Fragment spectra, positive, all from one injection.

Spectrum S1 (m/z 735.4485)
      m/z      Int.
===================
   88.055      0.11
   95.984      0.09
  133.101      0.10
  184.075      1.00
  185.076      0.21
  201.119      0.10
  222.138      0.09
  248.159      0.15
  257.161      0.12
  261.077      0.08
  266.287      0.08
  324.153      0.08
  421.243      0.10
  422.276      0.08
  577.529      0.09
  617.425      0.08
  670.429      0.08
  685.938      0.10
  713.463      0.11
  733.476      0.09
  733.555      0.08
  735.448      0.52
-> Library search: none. No formula scored well. Small ions: 133.101 C10H13+. Retention time: 12.5 min.

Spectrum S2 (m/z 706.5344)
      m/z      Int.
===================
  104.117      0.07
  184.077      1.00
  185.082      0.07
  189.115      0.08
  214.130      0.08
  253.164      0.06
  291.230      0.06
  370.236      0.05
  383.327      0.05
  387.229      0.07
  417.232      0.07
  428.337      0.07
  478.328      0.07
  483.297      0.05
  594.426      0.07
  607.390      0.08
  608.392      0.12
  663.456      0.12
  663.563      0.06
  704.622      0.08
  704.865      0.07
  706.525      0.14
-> Ion formula probably C38H77NO8P+. Retention time: 12.3 min.

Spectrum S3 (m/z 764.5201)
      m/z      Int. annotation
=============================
   87.064      0.13
   92.998      0.11
   93.079      0.13
   95.091      0.13
  109.106      0.15
  141.169      0.12
  159.126      0.15
  167.146      0.13
  184.071      0.14
  239.241      0.15
  282.273      0.14
  311.269      0.14
  313.275      0.24 C19H37O3+
  385.276      0.28 C25H37O3+
  386.280      0.17 C21H41NO3P+
  472.305      0.13
  623.505      1.00 C41H67O4+ (C2H8NO4P lost)
  624.506      0.50
  625.520      0.38 C41H69O4+ (C2H6NO4P lost)
  626.519      0.22
  627.535      0.59 C41H71O4+ (C2H4NO4P lost)
  628.542      0.13
-> Ion formula probably C43H75NO8P+. Likely class: Glycerophospholipids. Retention time: 13.1 min.

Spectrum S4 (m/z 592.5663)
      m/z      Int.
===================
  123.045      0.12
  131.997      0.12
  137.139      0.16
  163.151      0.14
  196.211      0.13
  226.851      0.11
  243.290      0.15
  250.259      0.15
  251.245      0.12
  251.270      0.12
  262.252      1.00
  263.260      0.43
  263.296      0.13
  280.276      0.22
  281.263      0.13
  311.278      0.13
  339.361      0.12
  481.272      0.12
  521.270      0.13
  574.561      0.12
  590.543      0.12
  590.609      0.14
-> A weak lead: Cer 38:2;O2, C38H73NO3, [M+H]+. Some main peaks are unassigned, so the spectrum may be mixed. Retention time: 11.8 min.

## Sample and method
Species: Mus musculus
MS platform: maXis
Preparation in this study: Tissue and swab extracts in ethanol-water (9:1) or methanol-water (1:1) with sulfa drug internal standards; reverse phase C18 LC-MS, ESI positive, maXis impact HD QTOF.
Run details: genotype: specific pathogen free; health: healthy; extract: methanol-water (1:1); method: extraction methanol-water (1:1); C18 positive ESI; sex: female
Study: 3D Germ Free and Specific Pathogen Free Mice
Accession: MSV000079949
